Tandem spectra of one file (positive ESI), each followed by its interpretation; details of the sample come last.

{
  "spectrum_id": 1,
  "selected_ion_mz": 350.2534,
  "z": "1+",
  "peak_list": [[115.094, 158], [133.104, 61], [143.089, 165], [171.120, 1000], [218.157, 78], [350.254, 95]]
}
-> Candidate ion formulas, none certain: C21H36NOS+ (score 0.41, explains 82%). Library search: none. RT 501 s.

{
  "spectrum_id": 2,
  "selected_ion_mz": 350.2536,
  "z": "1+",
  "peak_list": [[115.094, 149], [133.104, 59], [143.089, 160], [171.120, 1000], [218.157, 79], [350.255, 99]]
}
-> Candidate ion formulas, none certain: C21H36NOS+ (score 0.34, explains 82%). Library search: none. RT 574 s.

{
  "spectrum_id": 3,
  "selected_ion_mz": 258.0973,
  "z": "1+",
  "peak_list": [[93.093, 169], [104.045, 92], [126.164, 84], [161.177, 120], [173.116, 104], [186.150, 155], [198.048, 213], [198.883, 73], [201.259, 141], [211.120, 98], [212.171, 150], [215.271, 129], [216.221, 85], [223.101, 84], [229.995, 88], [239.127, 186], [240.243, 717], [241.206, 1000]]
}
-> No formula scored well. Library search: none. RT 514 s.

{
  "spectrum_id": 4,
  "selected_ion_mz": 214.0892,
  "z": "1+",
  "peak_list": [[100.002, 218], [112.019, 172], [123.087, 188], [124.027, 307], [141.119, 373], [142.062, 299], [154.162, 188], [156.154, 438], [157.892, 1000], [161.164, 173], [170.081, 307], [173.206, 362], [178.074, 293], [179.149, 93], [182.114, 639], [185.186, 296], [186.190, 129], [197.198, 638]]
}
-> No formula scored well. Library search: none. RT 640 s.

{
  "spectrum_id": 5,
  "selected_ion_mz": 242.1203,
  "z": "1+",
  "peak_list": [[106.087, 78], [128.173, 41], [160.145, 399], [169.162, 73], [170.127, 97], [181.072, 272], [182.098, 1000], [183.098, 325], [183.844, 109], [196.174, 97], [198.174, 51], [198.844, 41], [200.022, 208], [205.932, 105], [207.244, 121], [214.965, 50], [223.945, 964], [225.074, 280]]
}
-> Mass differences fit C2H4O2 to 182.098. Small ions: 106.087 C4H12NO2+. No formula scored well. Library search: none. RT 611 s.

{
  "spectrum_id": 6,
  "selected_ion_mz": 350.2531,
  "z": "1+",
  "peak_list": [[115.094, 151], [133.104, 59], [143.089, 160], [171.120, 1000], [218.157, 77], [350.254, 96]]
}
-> Candidate ion formulas, none certain: C21H36NOS+ (score 0.47, explains 82%). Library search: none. RT 616 s.

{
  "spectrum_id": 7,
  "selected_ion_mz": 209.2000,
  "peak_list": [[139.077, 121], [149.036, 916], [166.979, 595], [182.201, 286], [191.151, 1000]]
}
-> Likely siloxane background ion. This scan alone may not settle the call. RT 634 s.

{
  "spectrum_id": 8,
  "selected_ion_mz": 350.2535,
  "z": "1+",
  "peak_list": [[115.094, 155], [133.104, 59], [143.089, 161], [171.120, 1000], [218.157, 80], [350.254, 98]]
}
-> Candidate ion formulas, none certain: C21H36NOS+ (score 0.33, explains 82%). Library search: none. RT 685 s.

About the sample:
MS platform: LTQ Velos ETD
Method: lipidomics LC-MS/MS positive mode
Run type: blank
Dataset: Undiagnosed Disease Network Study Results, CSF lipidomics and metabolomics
Keywords: metabolomics, lipidomics, rare disease, undiagnosed diseases, cerebrospinal fluid
